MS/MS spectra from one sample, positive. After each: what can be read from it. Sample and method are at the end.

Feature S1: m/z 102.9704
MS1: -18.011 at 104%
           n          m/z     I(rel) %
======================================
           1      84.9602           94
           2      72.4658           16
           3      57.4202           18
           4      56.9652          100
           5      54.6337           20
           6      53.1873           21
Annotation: Reads as inorganic or metal-containing ion. (p = 0.80). It comes off at 2.5 min. CE 35.

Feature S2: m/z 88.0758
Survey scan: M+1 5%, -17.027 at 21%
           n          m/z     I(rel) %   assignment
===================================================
           1      88.0762          100  precursor
           2      78.3357            7
           3      77.3500            8
           4      70.0654           28 C4H8N+ (loss of H2O)
           5      58.1313            7
Annotation: Ion C4H10NO+, likely [M+H]+ of C4H9NO; structure open. A better scan would help confirm this. (p = 0.91). It comes off at 2.6 min. CE 35.

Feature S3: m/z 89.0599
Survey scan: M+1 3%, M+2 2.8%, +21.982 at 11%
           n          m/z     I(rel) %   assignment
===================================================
           1      70.0654            3
           2      61.0288          100 C2H5O2+ (loss of C2H4)
Annotation: Tentatively Ethyl acetate, CCOC(C)=O or a related isomer (C4H8O2, [M+H]+). (p = 0.51). It comes off at 2.6 min. CE 35.
Structure candidates for C4H8O2 [M+H]+, most likely first: 48% Ethyl acetate, CCOC(C)=O; 52% not listed

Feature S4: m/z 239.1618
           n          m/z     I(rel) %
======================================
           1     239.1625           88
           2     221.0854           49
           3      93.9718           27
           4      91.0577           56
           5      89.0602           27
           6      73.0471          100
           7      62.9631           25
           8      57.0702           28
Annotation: Reads as siloxane background ion. (p = 0.95) The spectrum may be mixed. It comes off at 2.6 min. CE 35.

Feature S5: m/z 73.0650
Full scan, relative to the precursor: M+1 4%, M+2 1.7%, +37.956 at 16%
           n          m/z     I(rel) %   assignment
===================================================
           1      73.0650           34  precursor
           2      60.9448            9
           3      55.0546          100 C4H7+ (loss of H2O)
           4      53.6045            9
           5      52.7413           10
Annotation: Ion C4H9O+, likely [M+H]+ of C4H8O; structure open. Class: Organooxygen compounds. A better scan would help confirm this. (p = 0.88). It comes off at 2.6 min. CE 35.
Structure candidates for C4H8O [M+H]+, most likely first: 42% Butanone, CCC(C)=O; 10% 2-methylpropanal, CC(C)C=O; 48% not listed

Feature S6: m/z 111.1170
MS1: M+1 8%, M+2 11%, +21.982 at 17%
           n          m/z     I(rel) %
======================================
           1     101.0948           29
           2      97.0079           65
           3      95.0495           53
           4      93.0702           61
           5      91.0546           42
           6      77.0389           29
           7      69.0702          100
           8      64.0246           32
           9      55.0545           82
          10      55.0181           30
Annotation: Ion formula C8H15+; adduct and structure open. Much of the strong signal is not assigned to this ion. It comes off at 2.6 min. CE 35.

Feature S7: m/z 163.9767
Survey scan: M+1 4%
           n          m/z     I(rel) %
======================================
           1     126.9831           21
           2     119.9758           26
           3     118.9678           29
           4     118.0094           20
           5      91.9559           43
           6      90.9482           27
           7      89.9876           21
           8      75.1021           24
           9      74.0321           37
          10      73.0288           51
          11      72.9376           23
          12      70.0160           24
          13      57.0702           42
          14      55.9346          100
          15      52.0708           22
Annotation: Reads as inorganic or metal-containing ion. A better scan would help confirm this. (p = 0.78). It comes off at 2.6 min. CE 35.

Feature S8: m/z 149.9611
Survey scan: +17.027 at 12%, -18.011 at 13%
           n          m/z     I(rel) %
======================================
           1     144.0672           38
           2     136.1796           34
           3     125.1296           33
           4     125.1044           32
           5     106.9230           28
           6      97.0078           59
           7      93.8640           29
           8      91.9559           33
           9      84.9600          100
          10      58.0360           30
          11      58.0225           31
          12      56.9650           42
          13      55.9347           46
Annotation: Reads as inorganic or metal-containing ion. A better scan would help confirm this. (p = 0.78). It comes off at 2.6 min. CE 35.

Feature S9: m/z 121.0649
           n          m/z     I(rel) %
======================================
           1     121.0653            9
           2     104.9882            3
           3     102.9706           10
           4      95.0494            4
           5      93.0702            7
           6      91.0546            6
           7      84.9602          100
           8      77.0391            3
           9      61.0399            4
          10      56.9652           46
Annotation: Ion formula probably C8H9O+. This spectrum alone may not be enough to confirm it. Much of the strong signal is not assigned to this ion. The spectrum may be mixed. It comes off at 2.7 min. CE 35.

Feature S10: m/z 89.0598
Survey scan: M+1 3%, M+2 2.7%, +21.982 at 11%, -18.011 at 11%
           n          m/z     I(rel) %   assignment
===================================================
           1      84.3367            2
           2      84.0051            2
           3      63.1026            2
           4      61.0288          100 C2H5O2+ (loss of C2H4)
           5      56.4833            2
           6      50.1343            2
Annotation: Tentatively Ethyl acetate, CCOC(C)=O (C4H8O2, [M+H]+). A better scan would help confirm this. (p = 0.54). It comes off at 2.7 min. CE 35.
Structure candidates for C4H8O2 [M+H]+, most likely first: 54% Ethyl acetate, CCOC(C)=O; 9% Isopropyl formate, CC(C)OC=O; 37% not listed

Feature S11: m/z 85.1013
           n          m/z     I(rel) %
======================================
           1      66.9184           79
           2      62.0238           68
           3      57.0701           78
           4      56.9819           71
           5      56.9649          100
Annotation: Ion formula probably C6H13+. Much of the strong signal is not assigned to this ion. The spectrum may be mixed. It comes off at 2.7 min. CE 35.

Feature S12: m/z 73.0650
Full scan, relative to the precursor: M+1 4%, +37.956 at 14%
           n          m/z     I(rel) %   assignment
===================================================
           1      73.0650           40  precursor
           2      68.3604           10
           3      68.1585           10
           4      67.6295           10
           5      63.6389           10
           6      59.7449           11
           7      58.2858            9
           8      55.0546          100 C4H7+ (loss of H2O)
           9      53.0691           11
Annotation: Ion C4H9O+, likely [M+H]+ of C4H8O; structure open. A better scan would help confirm this. (p = 0.90). It comes off at 2.7 min. CE 35.
Structure candidates for C4H8O [M+H]+, most likely first: 28% Butanone, CCC(C)=O; 12% 2-methylpropanal, CC(C)C=O; 6% Tetrahydrofuran, C1CCOC1; 5% 3-Buten-1-ol, C=CCCO; 3% Cyclobutanol, OC1CCC1; 46% not listed

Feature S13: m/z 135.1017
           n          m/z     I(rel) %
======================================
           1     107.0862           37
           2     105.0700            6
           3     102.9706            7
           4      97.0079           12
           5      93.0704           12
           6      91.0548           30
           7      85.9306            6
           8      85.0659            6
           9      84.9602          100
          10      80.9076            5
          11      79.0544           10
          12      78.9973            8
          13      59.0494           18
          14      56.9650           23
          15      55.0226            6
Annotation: Ion formula probably C6H15O3+. Much of the strong signal is not assigned to this ion. The spectrum may be mixed. It comes off at 2.7 min. CE 35.

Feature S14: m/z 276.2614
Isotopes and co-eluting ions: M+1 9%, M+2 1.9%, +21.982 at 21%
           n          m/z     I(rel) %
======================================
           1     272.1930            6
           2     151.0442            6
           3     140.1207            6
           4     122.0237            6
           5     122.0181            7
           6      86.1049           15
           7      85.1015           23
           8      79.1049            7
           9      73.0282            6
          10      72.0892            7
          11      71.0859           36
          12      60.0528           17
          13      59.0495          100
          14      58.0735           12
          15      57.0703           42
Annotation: Ion C16H35O3+, likely [M+H]+ of C16H34O3; structure open. What was isolated is the M+1 isotope of that ion. (p = 0.92). It comes off at 2.7 min. CE 35.

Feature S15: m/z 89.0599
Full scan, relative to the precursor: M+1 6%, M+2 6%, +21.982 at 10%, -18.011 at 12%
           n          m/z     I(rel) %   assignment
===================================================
           1      64.0557            2
           2      61.0288          100 C2H5O2+ (loss of C2H4)
           3      54.7521            2
           4      50.4590            2
Annotation: Ion formula C4H9O2+; adduct and structure open. A better scan would help confirm this. (p = 0.97). It comes off at 2.7 min. CE 35.
Structure candidates for C4H8O2 [M+H]+, most likely first: 27% Ethyl acetate, CCOC(C)=O; 73% not listed

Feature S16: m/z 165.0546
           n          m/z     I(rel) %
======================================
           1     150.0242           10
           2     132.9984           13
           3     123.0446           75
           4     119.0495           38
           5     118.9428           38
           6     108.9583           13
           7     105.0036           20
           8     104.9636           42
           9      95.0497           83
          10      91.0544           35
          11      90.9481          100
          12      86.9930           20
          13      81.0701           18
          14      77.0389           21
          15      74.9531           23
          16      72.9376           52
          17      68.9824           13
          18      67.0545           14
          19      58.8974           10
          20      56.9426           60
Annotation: Ion formula probably C9H9O3+. Much of the strong signal is not assigned to this ion. The spectrum may be mixed. It comes off at 2.7 min. CE 35.

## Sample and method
Organism: Vibrio cholerae
Instrument: Thermo Fusion Orbitrap
Sample: strain: N16961 background; material: bacterial cells; method: rp pos
Project: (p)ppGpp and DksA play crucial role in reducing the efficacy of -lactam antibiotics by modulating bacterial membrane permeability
